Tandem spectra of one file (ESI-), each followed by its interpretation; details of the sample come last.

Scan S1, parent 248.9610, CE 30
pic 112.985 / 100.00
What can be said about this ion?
Reads as inorganic or metal-containing ion. (p = 0.65). Elutes at 45 s.

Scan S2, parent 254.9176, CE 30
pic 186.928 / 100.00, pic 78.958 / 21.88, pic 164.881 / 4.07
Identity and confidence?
Reads as inorganic or metal-containing ion. (p = 0.80). Elutes at 46 s.

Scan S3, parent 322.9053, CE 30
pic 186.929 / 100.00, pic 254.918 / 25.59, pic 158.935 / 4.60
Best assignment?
Reads as inorganic or metal-containing ion. (p = 0.80). Elutes at 45 s.

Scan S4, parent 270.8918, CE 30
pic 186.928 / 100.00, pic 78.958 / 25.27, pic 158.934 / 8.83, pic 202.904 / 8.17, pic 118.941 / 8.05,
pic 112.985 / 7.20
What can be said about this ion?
Reads as inorganic or metal-containing ion. (p = 0.80). Elutes at 46 s.

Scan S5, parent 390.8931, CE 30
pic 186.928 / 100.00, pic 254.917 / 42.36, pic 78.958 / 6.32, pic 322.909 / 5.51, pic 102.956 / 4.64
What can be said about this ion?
Reads as inorganic or metal-containing ion. (p = 0.80). Elutes at 46 s.

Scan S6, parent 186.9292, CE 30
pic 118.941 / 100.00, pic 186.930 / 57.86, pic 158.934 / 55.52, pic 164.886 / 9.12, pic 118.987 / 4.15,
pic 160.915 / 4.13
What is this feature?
Reads as inorganic or metal-containing ion. (p = 0.65). Elutes at 45 s.

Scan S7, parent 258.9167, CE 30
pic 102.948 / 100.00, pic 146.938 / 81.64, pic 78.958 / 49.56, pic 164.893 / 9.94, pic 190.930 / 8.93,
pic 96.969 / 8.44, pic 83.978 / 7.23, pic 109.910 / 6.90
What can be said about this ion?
Reads as inorganic or metal-containing ion. (p = 0.80). Elutes at 45 s.

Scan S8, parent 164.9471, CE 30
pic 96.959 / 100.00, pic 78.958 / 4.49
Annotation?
Reads as inorganic or metal-containing ion. (p = 0.80). Elutes at 46 s.

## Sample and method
MS platform: Thermo Q Exactive Orbitrap
Run type: pooled QC
Method: negative mode, reversed phase
This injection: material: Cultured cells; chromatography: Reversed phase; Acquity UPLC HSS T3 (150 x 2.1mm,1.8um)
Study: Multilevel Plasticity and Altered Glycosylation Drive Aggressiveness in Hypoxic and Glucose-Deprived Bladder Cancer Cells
